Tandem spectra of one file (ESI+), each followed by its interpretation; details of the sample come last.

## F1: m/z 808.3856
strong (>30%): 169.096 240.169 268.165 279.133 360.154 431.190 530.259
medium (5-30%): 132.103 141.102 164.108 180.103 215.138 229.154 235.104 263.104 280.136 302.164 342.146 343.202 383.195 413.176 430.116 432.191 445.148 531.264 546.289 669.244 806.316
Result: Fragments with one fitting formula: 141.102 C7H13N2O+. Formula: undetermined. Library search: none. Observed at 278 s.

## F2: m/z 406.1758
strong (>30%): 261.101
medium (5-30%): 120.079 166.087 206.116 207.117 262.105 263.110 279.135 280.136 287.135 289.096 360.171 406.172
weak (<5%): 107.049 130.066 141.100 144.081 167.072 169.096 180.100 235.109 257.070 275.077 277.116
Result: Tentative composition C23H24N3O4+. Confidence 0.58. Observed at 277 s.
Fragment ions: 406.172 C23H24N3O4+ precursor; 289.096 C18H13N2O2+; 279.135 C17H17N3O+•; 261.101 C17H13N2O+; 257.070 C17H9N2O+; 207.117 C16H15+; 206.116 C12H16NO2+; 169.096 C8H13N2O2+; 166.087 C9H12NO2+; 144.081 C10H10N+; 107.049 C7H7O+

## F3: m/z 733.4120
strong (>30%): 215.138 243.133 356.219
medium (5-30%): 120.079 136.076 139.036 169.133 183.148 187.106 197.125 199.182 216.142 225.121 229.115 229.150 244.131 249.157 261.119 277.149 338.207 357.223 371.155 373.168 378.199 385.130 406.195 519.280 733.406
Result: C36H57N6O10+; most likely C36H56N6O10 as [M+H]+. No structure assigned. Confidence 0.85. Observed at 275 s.
Fragment ions: 733.406 C36H57N6O10+ precursor; 519.280 C26H39N4O7+; 385.130 C10H21N6O10+; 371.155 C15H23N4O7+; 338.207 C17H28N3O4+; 277.149 C10H21N4O5+; 261.119 C9H17N4O5+; 243.133 C11H19N2O4+; 215.138 C10H19N2O3+; 187.106 C8H15N2O3+; 183.148 C10H19N2O+; 169.133 C9H17N2O+; 136.076 C8H10NO+

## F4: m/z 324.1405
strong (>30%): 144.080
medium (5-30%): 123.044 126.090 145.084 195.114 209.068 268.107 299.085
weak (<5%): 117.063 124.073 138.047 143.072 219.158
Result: Fragments with one fitting formula: 144.080 C10H10N+, 123.044 C7H7O2+. Formula: undetermined. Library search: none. Observed at 321 s.

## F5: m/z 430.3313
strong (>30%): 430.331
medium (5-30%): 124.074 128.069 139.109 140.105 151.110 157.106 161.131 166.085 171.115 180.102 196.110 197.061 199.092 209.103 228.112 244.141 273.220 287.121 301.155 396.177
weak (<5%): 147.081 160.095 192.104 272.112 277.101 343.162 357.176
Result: Tentative composition C27H44NO3+. Observed at 325 s.

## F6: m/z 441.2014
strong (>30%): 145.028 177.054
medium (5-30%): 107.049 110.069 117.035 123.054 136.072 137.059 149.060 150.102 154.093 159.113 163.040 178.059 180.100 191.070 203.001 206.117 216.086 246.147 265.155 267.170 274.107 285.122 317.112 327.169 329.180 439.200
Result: Likely Diferuloyl putrescine, COc1cc(C=CC(=O)NCCCCNC(=O)C=Cc2ccc(O)c(OC)c2)ccc1O or a close isomer (C24H28N2O6, [M+H]+). Confidence 0.76. Observed at 305 s.
Structure candidates for C24H28N2O6 [M+H]+, most likely first: 47% Diferuloyl putrescine, COc1cc(C=CC(=O)NCCCCNC(=O)C=Cc2ccc(O)c(OC)c2)ccc1O; 4% COc1cc(C=CC(=O)N(CCCCN)C(=O)C=Cc2ccc(O)c(OC)c2)ccc1O; 3% COc1ccc(C=CC(=O)NCCCCNC(=O)C=Cc2ccc(OC)c(O)c2)cc1O; 46% other
Fragment ions: 327.169 C19H23N2O3+; 317.112 C16H17N2O5+; 285.122 C16H17N2O3+; 274.107 C15H16NO4+; 267.170 C14H23N2O3+; 216.086 C9H14NO5+; 206.117 C12H16NO2+; 191.070 C11H11O3+; 177.054 C10H9O3+; 159.113 C7H15N2O2+; 149.060 C9H9O2+; 145.028 C9H5O2+; 137.059 C8H9O2+; 107.049 C7H7O+

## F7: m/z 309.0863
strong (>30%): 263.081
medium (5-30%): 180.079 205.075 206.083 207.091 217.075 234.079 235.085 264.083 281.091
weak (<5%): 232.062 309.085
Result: [M+H]+ of C17H12N2O4, probably Flazin, O=C(O)c1cc2c([nH]c3ccccc32)c(-c2ccc(CO)o2)n1. Likely class: Harmala alkaloids. Confidence 0.81. Observed at 311 s.
Structure candidates for C17H12N2O4 [M+H]+, most likely first: 81% Flazin, O=C(O)c1cc2c([nH]c3ccccc32)c(-c2ccc(CO)o2)n1; 19% other
Fragment ions: 309.085 C17H13N2O4+ precursor; 281.091 C16H13N2O3+ (loss of CO); 263.081 C16H11N2O2+ (loss of CH2O2); 235.085 C15H11N2O+ (loss of C2H2O3); 217.075 C15H9N2+ (loss of C2H4O4); 207.091 C14H11N2+; 206.083 C14H10N2+•; 205.075 C14H9N2+; 180.079 C13H10N+

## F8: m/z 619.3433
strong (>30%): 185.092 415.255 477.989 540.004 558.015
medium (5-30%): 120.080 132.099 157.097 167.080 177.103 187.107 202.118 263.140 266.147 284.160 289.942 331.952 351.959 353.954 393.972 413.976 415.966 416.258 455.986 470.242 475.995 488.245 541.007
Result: Tentative composition C30H47N6O8+. A better scan would help confirm this. Some main peaks are unassigned, so the spectrum may be mixed. Observed at 284 s.

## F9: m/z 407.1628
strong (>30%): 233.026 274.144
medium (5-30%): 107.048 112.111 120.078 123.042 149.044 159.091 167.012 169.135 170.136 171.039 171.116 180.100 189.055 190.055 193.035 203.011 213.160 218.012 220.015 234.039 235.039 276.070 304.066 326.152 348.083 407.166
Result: C20H27N2O5S+; most likely C20H26N2O5S as [M+H]+. No structure assigned. Likely class: Carboxylic acids and derivatives. A better scan would help confirm this. Confidence 0.86. Observed at 289 s.
Fragment ions: 407.166 C20H27N2O5S+ precursor; 326.152 C17H26O4S+•; 276.070 C17H12N2S+•; 274.144 C16H20NO3+; 234.039 C11H8NO5+; 233.026 C12H9O3S+; 218.012 C7H8NO5S+; 213.160 C11H21N2O2+; 190.055 C10H10N2S+•; 189.055 C11H9O3+; 171.116 C13H15+; 171.039 C6H7N2O4+; 159.091 C10H11N2+; 149.044 C5H9O5+; 112.111 C7H14N+; 107.048 C7H7O+

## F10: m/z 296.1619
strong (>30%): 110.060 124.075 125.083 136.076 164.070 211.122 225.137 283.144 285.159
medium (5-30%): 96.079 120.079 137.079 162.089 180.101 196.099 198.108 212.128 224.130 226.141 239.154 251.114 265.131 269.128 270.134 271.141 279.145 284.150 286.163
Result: Fragments with one fitting formula: 136.076 C8H10NO+, 110.060 C6H8NO+. Formula: undetermined. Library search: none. Observed at 318 s.

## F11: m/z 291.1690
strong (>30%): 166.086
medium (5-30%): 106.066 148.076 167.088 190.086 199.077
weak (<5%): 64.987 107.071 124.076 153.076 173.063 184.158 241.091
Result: C16H23N2O3+; most likely C16H22N2O3 as [M+H]+. No structure assigned. A better scan would help confirm this. Confidence 0.78. Observed at 313 s.
Fragment ions: 190.086 C11H12NO2+; 166.086 C9H12NO2+; 148.076 C9H10NO+; 124.076 C7H10NO+

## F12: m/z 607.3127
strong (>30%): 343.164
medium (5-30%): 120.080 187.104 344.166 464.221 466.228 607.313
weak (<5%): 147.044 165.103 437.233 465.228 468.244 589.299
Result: C33H43N4O7+; most likely C33H42N4O7 as [M+H]+. No structure assigned. Likely class: Tetrapyrroles and derivatives. Confidence 0.79. Observed at 284 s.
Fragment ions: 589.299 C33H41N4O6+ (loss of H2O); 464.221 C31H30NO3+; 437.233 C27H33O5+; 343.164 C19H23N2O4+; 147.044 C9H7O2+; 120.080 C8H10N+

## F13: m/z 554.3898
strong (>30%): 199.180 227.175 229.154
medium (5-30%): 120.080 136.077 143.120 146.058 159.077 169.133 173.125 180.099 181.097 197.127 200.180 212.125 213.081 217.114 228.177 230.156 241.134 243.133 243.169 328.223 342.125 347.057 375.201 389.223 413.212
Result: Tentative composition C28H52N5O6+. Confidence 0.56. Observed at 289 s.
Fragment ions: 328.223 C16H30N3O4+; 243.169 C12H23N2O3+; 243.133 C11H19N2O4+; 241.134 C15H17N2O+; 229.154 C11H21N2O3+; 227.175 C12H23N2O2+; 199.180 C11H23N2O+; 181.097 C9H13N2O2+; 169.133 C9H17N2O+; 159.077 C6H11N2O3+; 120.080 C8H10N+

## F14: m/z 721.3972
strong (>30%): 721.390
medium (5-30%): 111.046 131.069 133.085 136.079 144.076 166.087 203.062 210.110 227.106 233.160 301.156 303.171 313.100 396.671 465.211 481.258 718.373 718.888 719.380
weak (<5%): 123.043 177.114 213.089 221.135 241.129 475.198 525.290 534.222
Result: Tentative composition C43H53N4O6+. A better scan would help confirm this. Confidence 0.70. Observed at 302 s.
Fragment ions: 721.390 C43H53N4O6+ precursor; 534.222 C32H30N4O4+•; 525.290 C37H37N2O+; 475.198 C31H27N2O3+; 465.211 C25H29N4O5+; 313.100 C25H13+; 303.171 C20H21N3+•; 241.129 C10H17N4O3+; 233.160 C9H21N4O3+; 227.106 C15H15O2+; 213.089 C12H11N3O+•; 166.087 C9H12NO2+; 144.076 C5H10N3O2+; 131.069 C6H11O3+; 123.043 C7H7O2+

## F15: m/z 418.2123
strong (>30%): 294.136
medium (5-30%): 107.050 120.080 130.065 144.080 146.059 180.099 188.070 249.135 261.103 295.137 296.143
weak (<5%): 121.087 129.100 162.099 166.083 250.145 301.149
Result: Fragments with one fitting formula: 144.080 C10H10N+, 130.065 C9H8N+, 120.080 C8H10N+. Formula: undetermined. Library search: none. Observed at 306 s.

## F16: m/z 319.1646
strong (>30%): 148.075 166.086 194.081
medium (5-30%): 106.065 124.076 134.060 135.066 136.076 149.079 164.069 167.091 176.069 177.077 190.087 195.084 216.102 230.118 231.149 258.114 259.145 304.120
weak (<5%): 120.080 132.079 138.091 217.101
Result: C17H23N2O4+; most likely C17H22N2O4 as [M+H]+. No structure assigned. Confidence 0.85. Observed at 288 s.
Fragment ions: 231.149 C14H19N2O+ (loss of C3H4O3); 216.102 C13H14NO2+; 194.081 C10H12NO3+; 190.087 C11H12NO2+; 166.086 C9H12NO2+; 164.069 C9H10NO2+; 148.075 C9H10NO+; 138.091 C8H12NO+; 136.076 C8H10NO+; 134.060 C8H8NO+; 132.079 C9H10N+; 124.076 C7H10NO+; 120.080 C8H10N+; 106.065 C7H8N+

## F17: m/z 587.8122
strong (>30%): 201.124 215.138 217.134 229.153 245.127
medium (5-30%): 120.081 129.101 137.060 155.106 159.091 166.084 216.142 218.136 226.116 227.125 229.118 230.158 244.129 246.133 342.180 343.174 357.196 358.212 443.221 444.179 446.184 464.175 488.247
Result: Fragments with one fitting formula: 159.091 C10H11N2+, 155.106 C9H15O2+, 137.060 C8H9O2+, 120.081 C8H10N+. Formula: undetermined. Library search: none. Observed at 306 s.

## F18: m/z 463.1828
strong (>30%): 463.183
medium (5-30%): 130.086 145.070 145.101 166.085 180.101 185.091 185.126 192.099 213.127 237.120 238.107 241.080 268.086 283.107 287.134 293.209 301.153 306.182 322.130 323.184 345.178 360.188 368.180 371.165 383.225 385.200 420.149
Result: Tentative composition C24H28N2NaO6+. This ion alone may not settle the call. Observed at 314 s.

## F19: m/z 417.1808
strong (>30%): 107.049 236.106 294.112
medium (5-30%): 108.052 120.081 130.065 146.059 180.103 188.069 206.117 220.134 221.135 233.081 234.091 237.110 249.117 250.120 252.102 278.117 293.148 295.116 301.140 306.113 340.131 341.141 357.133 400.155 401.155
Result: C25H25N2O4+; most likely C25H24N2O4 as [M+H]+. No structure assigned. Confidence 0.79. Observed at 291 s.
Fragment ions: 400.155 C25H22NO4+ (loss of NH3); 340.131 C23H18NO2+ (loss of C2H7NO2); 294.112 C18H16NO3+; 278.117 C18H16NO2+; 252.102 C16H14NO2+; 236.106 C16H14NO+; 234.091 C16H12NO+; 233.081 C13H13O4+; 206.117 C12H16NO2+; 146.059 C9H8NO+; 130.065 C9H8N+; 120.081 C8H10N+; 107.049 C7H7O+

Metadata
Listed for the study as a whole: Homo sapiens, Rattus norvegicus
Mass spectrometer: maXis
Preparation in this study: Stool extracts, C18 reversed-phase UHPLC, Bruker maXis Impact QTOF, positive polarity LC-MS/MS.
Material: stool
Method: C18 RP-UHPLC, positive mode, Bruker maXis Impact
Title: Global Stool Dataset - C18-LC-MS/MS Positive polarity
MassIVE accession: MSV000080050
